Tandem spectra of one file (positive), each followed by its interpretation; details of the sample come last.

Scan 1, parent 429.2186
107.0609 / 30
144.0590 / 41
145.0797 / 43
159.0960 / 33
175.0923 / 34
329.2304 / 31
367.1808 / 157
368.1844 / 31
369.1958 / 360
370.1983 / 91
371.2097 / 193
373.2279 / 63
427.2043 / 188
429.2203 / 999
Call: Neutral losses: C2H4O2 to 369.1958. Small ions: 107.0609 C6H7N2+. Observed at 297 s.

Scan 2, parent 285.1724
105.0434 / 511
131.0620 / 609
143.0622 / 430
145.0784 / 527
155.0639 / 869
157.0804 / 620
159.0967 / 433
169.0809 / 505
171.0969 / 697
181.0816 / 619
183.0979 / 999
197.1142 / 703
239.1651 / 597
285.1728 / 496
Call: No annotation. Observed at 314 s.

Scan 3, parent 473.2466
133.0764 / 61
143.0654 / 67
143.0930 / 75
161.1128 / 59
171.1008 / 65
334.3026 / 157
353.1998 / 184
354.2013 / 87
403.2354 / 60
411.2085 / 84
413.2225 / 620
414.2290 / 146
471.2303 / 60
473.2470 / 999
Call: Small ions: 143.0930 C5H11N4O+, 133.0764 C8H9N2+. Observed at 322 s.

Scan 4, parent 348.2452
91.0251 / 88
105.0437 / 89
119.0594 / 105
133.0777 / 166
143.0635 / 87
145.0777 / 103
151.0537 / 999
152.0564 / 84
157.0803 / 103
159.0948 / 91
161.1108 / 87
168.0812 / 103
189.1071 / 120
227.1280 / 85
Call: Small ions: 168.0812 C12H10N+. Observed at 324 s.

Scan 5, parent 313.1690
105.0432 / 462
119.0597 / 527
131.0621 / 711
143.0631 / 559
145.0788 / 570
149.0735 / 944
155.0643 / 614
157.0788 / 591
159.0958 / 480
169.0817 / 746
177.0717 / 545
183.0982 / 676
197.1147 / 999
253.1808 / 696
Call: Not annotated. Observed at 348 s.

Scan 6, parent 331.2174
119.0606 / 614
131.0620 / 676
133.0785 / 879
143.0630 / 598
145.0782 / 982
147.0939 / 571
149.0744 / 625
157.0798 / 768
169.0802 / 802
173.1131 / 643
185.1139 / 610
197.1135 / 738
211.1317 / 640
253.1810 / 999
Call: Small ions: 119.0606 C7H7N2+. Observed at 350 s.

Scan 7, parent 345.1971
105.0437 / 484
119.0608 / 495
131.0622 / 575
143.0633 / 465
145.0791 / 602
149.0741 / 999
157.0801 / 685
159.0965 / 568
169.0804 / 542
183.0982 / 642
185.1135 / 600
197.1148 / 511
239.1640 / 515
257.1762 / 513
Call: Small ions: 119.0608 C7H7N2+. Observed at 351 s.

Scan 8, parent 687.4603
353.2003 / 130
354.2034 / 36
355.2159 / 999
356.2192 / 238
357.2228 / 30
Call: Ranked ion formulas (unconfirmed): C39H63N2O8+ (score 0.13, explains 100%). Observed at 376 s.

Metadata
Source: Sarcophyton glaucum
Instrument: maXis
Preparation in this study: Dried coral extracted with dichloromethane-methanol (1:1); reverse-phase C18 LC, ESI positive mode on a Bruker maXis QTOF.
Setting: marine, 5-30 m depth
Method: C18 reverse phase, ESI positive, maXis
Material: soft coral, dried
Extract: dichloromethane-methanol (1:1)
Data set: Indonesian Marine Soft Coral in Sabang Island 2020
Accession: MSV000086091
